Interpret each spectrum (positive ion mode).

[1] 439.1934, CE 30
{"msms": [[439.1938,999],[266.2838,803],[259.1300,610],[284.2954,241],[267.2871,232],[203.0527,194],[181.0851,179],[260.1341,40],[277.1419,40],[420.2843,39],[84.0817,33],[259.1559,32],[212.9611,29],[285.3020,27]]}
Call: Best ion formula, uncertain: C20H32NaO9+. Another ion of the same compound would help confirm this. Eluted at 10.7 min.

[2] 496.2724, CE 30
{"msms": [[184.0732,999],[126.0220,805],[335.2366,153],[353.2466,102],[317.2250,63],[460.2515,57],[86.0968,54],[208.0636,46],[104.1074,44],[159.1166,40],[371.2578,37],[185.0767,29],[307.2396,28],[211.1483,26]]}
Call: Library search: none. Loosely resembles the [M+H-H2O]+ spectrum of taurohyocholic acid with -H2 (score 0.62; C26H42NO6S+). No formula scored well. Low-mass fragments fit 86.0968 C5H12N+. Eluted at 10.8 min.

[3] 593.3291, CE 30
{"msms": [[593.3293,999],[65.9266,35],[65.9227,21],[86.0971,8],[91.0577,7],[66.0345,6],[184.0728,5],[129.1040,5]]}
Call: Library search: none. No formula scored well. Low-mass fragments fit 86.0971 C5H12N+, 66.0345 C4H4N+. Eluted at 11.0 min.

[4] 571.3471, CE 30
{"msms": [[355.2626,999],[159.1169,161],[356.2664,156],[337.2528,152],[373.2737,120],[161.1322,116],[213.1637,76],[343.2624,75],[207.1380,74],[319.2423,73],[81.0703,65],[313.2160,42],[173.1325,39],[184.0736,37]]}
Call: C30H51O10+; most likely C30H50O10 as [M+H]+. No structure assigned. Some main peaks are unassigned, so the spectrum may be mixed. Eluted at 11.0 min.

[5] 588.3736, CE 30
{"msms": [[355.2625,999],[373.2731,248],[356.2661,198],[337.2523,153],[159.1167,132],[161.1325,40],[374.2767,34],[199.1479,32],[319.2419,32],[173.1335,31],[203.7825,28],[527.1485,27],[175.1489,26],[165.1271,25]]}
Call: Best ion formula, uncertain: C30H54NO10+. Some main peaks are unassigned, so the spectrum may be mixed. Eluted at 11.0 min.

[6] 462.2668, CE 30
{"msms": [[126.0220,999,"C2H8NO3S+"],[337.2522,880,"C24H33O+ loss of C2H7NO3S"],[319.2417,567,"C24H31+ loss of C2H9NO4S"],[227.1430,473,"C16H19O+"],[462.2673,462,"C26H40NO4S+ precursor"],[208.0636,424,"C7H14NO4S+"],[209.1322,407,"C16H17+"],[213.1635,262,"C16H21+"],[199.1482,249,"C15H19+"],[227.1781,215],[159.1168,187,"C12H15+"],[241.1949,156,"C18H25+"],[338.2557,149],[225.1638,126,"C17H21+"]]}
Call: Best ion formula, uncertain: C26H40NO4S+. Confidence 0.64. Eluted at 11.3 min.

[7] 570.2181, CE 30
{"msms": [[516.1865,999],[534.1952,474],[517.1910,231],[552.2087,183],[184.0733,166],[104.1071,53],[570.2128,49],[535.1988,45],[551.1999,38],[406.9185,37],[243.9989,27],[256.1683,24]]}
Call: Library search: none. No formula scored well. Precursor loses H2O to 552.2087, 3 H2O to 516.1865. Low-mass fragments fit 104.1071 C5H14NO+. Eluted at 11.4 min.

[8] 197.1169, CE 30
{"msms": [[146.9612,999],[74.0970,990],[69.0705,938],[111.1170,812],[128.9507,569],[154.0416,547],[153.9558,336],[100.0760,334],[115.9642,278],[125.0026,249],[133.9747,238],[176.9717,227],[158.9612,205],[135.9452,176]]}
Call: Best ion formula, uncertain: C11H17O3+. This spectrum alone may not be enough to confirm it. Some main peaks are unassigned, so the spectrum may be mixed. The spectrum may be mixed. Eluted at 11.4 min.

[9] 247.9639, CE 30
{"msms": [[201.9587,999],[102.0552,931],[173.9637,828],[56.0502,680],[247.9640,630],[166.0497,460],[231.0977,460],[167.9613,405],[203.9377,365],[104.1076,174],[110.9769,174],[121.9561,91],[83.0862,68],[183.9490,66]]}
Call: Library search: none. No formula scored well. Precursor loses CH2O2 to 201.9587, C2H2O3 to 173.9637. Eluted at 11.7 min.

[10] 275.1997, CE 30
{"msms": [[275.1995,999,"C18H27O2+ precursor"],[126.1277,754],[215.1787,396,"C16H23+ loss of C2H4O2"],[147.1171,276,"C11H15+ loss of C7H12O2"],[235.1299,152],[131.0858,148,"C10H11+ loss of C8H16O2"],[105.0700,137,"C8H9+ loss of C10H18O2"],[257.1895,132,"C18H25O+ loss of H2O"],[107.0858,118,"C8H11+ loss of C10H16O2"],[235.1690,111,"C15H23O2+ loss of C3H4"],[119.0859,90,"C9H11+ loss of C9H16O2"],[229.9263,88],[88.0764,78],[187.1128,74,"C13H15O+ loss of C5H12O"]]}
Call: Best ion formula, uncertain: C18H27O2+. Confidence 0.80. Eluted at 11.9 min.

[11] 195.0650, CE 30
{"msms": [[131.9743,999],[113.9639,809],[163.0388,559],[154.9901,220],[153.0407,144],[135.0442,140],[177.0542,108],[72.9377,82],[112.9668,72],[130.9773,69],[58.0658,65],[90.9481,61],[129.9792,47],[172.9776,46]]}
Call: Best ion formula, uncertain: C10H11O4+. Some main peaks are unassigned, so the spectrum may be mixed. Eluted at 12.0 min.

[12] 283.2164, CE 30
{"msms": [[198.1151,999,"C13H14N2+•"],[225.1384,148,"C15H17N2+ loss of C4H10"],[199.1209,130],[226.1426,57],[283.2197,38,"C19H27N2+ precursor"],[57.0707,23],[95.0860,22]]}
Call: [M+H]+ of C19H26N2; best candidate, uncertain: Cc1ccc(N(c2ccc(N)cc2)C(C)CC(C)C)cc1. Likely class: Organonitrogen compounds. Confidence 0.53. Eluted at 12.0 min.
Possible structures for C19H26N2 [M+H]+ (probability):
Cc1ccc(N(c2ccc(N)cc2)C(C)CC(C)C)cc1 0.53
Cc1ccc(Nc2ccc(NC(C)CC(C)C)cc2)cc1 0.18
none of these 0.29

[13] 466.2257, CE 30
{"msms": [[215.1429,999,"C15H19O+"],[294.3156,904],[299.2005,822,"C18H25N3O+•"],[116.0345,572,"C4H6NO3+"],[281.1898,528,"C18H23N3+•"],[312.3261,251],[187.1479,225,"C14H19+"],[183.1167,223,"C14H15+"],[253.1952,207],[189.0911,203,"C12H13O2+"],[67.0549,202,"C5H7+"],[263.1789,174],[95.0860,171,"C7H11+"],[203.1429,166,"C14H19O+"]]}
Call: Best ion formula, uncertain: C19H33N5NaO7+. This spectrum alone may not be enough to confirm it. Confidence 0.67. Eluted at 12.0 min.

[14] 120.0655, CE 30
{"msms": [[74.0606,999,"C3H8NO+ loss of CH2O2"],[56.0502,500,"C3H6N+ loss of CH2O2 + H2O"],[103.0545,352],[102.0552,325,"C4H8NO2+ loss of H2O"],[91.0546,164],[73.0847,154],[93.0702,152],[72.0814,77],[102.0919,60],[79.0217,50],[92.0500,40],[57.0342,36],[84.0449,36],[55.0185,32]]}
Call: Likely threonine, CC(O)C(N)C(=O)O (C4H9NO3, [M+H]+). Confidence 0.73. The spectrum may be mixed. Eluted at 12.2 min.
Possible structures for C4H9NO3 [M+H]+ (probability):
threonine, CC(O)C(N)C(=O)O 0.73
N-(1,2-dihydroxypropyl)formamide, CC(O)C(O)NC=O 0.04
none of these 0.23

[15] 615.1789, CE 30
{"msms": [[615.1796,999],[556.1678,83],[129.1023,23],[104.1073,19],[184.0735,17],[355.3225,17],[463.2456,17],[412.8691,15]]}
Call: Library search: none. Ranked ion formulas (unconfirmed): C28H36N2NaO8S2+ (score 0.09, explains 77%). Low-mass fragments fit 129.1023 C6H13N2O+, 104.1073 C5H14NO+. Often a marker: 104.1073 (choline); isomers are possible. Eluted at 12.2 min.

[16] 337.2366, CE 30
{"msms": [[296.2560,999],[81.0703,685,"C6H9+"],[95.0859,532,"C7H11+"],[67.0549,479,"C5H7+"],[69.0705,390,"C5H9+"],[83.0859,308,"C6H11+"],[93.0703,259,"C7H9+"],[97.1015,256,"C7H13+"],[109.1012,251,"C8H13+"],[189.0056,228],[71.0862,220,"C5H11+"],[107.0859,202,"C8H11+"],[119.0857,198,"C9H11+"],[55.0551,179,"C4H7+"]]}
Call: C20H33O4+; most likely C20H32O4 as [M+H]+. No structure assigned. Confidence 0.73. Eluted at 12.2 min.

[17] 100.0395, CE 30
{"msms": [[60.0451,999],[58.0295,616,"C2H4NO+ loss of C2H2O"],[69.0341,404],[82.0656,160]]}
Call: C4H6NO2+; most likely C4H5NO2 as [M+H]+. No structure assigned. Confidence 0.81. The spectrum may be mixed. Eluted at 12.4 min.

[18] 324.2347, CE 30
{"msms": [[135.0804,999,"C9H11O+ loss of C10H23NS"],[133.0647,217,"C9H9O+ loss of C10H25NS"],[279.1776,155,"C17H27OS+ loss of C2H7N"],[151.0753,146],[284.2946,93],[136.0837,39],[105.0701,24],[85.0289,23]]}
Call: Best ion formula, uncertain: C19H34NOS+. Confidence 0.53. Eluted at 12.5 min.

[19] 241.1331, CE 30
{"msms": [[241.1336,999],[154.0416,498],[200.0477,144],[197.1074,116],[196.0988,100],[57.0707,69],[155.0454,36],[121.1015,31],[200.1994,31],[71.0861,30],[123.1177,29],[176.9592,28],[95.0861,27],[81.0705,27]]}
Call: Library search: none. Ranked ion formulas (unconfirmed): C15H17N2O+ (score 0.81, explains 56%). If right, neutral C15H16N2O, [M+H]+. Assuming C15H17N2O+: peaks explained: 197.1074 C13H13N2+, 121.1015 C9H13+, 95.0861 C7H11+, 81.0705 C6H9+, 71.0861 C5H11+, 57.0707 C4H9+. Eluted at 12.6 min.

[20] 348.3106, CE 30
{"msms": [[348.3106,999,"C19H42NO4+ precursor"],[256.2637,258,"C16H34NO+ loss of C3H8O3"],[136.0616,108],[126.0220,96],[300.2894,73,"C18H38NO2+ loss of CH4O2"],[166.1078,51,"C6H16NO4+ loss of C13H26"],[86.0605,34,"C4H8NO+"],[71.0863,33,"C5H11+"],[257.2670,32],[95.0859,23,"C7H11+"],[74.0607,20,"C3H8NO+"],[58.0657,19,"C3H8N+"],[104.0710,19,"C4H10NO2+"],[120.0809,18,"C8H10N+"]]}
Call: Best ion formula, uncertain: C19H42NO4+. Another ion of the same compound would help confirm this. Confidence 0.84. Eluted at 12.6 min.

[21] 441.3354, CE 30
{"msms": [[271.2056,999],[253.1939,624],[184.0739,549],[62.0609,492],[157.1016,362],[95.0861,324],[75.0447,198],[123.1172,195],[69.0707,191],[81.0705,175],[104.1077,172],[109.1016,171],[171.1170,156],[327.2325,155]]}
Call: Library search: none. No formula scored well. Low-mass fragments fit 171.1170 C13H15+, 157.1016 C12H13+, 123.1172 C9H15+, 109.1016 C8H13+, 104.1077 C5H14NO+, 95.0861 C7H11+, 81.0705 C6H9+, 75.0447 C3H7O2+. Often a marker: 104.1077 (choline); isomers are possible. Eluted at 12.7 min.

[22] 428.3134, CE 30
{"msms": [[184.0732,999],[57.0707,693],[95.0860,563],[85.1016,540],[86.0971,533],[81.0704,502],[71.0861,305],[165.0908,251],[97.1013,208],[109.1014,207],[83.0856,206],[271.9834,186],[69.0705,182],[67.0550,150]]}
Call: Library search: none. No formula scored well. Low-mass fragments fit 109.1014 C8H13+, 97.1013 C7H13+, 95.0860 C7H11+, 86.0971 C5H12N+, 85.1016 C6H13+, 83.0856 C6H11+, 81.0704 C6H9+, 71.0861 C5H11+, 69.0705 C5H9+. Eluted at 13.0 min.

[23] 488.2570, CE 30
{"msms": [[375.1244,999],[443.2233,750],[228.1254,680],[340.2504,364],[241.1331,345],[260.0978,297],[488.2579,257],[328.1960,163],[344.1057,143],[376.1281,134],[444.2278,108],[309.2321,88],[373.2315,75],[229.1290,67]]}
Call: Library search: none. Ranked ion formulas (unconfirmed): C26H38N3O4S+ (score 0.11, explains 83%). Eluted at 13.1 min.

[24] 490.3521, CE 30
{"msms": [[85.0288,999,"C4H5O2+"],[184.0733,290,"C9H12O4+•"],[490.3523,245,"C29H48NO5+ precursor"],[60.0815,225,"C3H10N+"],[104.1072,180,"C5H14NO+"],[81.0703,157,"C6H9+"],[95.0859,122,"C7H11+"],[67.0549,117,"C5H7+"],[155.0104,101],[93.0702,95,"C7H9+"],[121.1013,86,"C9H13+"],[145.0495,85,"C6H9O4+"],[79.0548,83,"C6H7+"],[337.2728,76,"C21H37O3+ loss of C8H11NO2"]]}
Call: A weak lead: CAR 22:5;O, C29H47NO5, [M+H]+. Confidence 0.81. Eluted at 13.1 min.

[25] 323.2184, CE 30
{"msms": [[323.2190,999,"C17H32NaO4+ precursor"],[62.0608,86],[123.1169,77,"C9H15+"],[81.0704,75,"C6H9+"],[95.0859,61,"C7H11+"],[202.1072,56],[57.0706,55,"C4H9+"],[102.0916,52],[83.0861,23,"C6H11+"],[282.2794,23],[193.1384,22],[282.2209,22],[283.2606,19],[69.0704,18,"C5H9+"]]}
Call: Best ion formula, uncertain: C17H32NaO4+. This spectrum alone may not be enough to confirm it. Confidence 0.68. Eluted at 13.1 min.

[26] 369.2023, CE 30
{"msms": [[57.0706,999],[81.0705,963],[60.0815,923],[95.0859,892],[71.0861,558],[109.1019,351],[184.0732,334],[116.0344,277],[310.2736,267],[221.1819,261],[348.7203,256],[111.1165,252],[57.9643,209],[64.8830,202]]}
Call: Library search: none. No formula scored well. Low-mass fragments fit 116.0344 C4H6NO3+, 111.1165 C8H15+, 109.1019 C8H13+, 95.0859 C7H11+, 81.0705 C6H9+, 71.0861 C5H11+. Eluted at 13.1 min.

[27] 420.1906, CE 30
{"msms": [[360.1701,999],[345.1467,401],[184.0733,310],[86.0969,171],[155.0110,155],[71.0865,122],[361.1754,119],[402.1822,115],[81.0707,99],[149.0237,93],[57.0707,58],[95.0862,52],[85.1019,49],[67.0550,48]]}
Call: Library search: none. No formula scored well. Precursor loses H2O to 402.1822, C2H4O2 to 360.1701. Low-mass fragments fit 95.0862 C7H11+, 86.0969 C5H12N+. Eluted at 13.2 min.

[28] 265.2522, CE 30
{"msms": [[100.0760,999],[97.1015,317,"C7H13+ loss of C11H20O"],[265.2505,306,"C18H33O+ precursor"],[95.0860,300,"C7H11+ loss of C11H22O"],[83.0860,299,"C6H11+ loss of C12H22O"],[81.0704,272,"C6H9+ loss of C12H24O"],[69.0705,218,"C5H9+ loss of C13H24O"],[72.0452,169],[109.1010,168,"C8H13+ loss of C10H20O"],[135.1166,163,"C10H15+ loss of C8H18O"],[121.1011,162,"C9H13+ loss of C9H20O"],[111.1169,139,"C8H15+ loss of C10H18O"],[67.0549,117,"C5H7+ loss of C13H26O"],[170.9980,113]]}
Call: Ion formula C18H33O+; adduct and structure open. Confidence 1.00. Eluted at 13.3 min.

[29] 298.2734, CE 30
{"msms": [[184.0994,999],[57.0706,928,"C4H9+"],[71.0861,807,"C5H11+"],[231.0972,513],[256.2631,505,"C16H34NO+ loss of C2H2O"],[185.1046,483],[85.1016,464,"C6H13+"],[95.0858,329,"C7H11+"],[257.2464,244],[83.0860,238,"C6H11+"],[81.0704,213,"C6H9+"],[89.0601,210],[69.0705,210,"C5H9+"],[109.1013,193,"C8H13+ loss of C10H23NO2"]]}
Call: Ion formula C18H36NO2+; adduct and structure open. Confidence 0.98. Eluted at 13.5 min.

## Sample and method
Species: Mus musculus
Instrument: Thermo Q Exactive Orbitrap
This injection: material: kidney; time: day 21 after surgery; treatment: unilateral ischemia-reperfusion (UIR); method: positive mode; strain: C57BL/6; fg-4592(10 mg/kg): 10
Project: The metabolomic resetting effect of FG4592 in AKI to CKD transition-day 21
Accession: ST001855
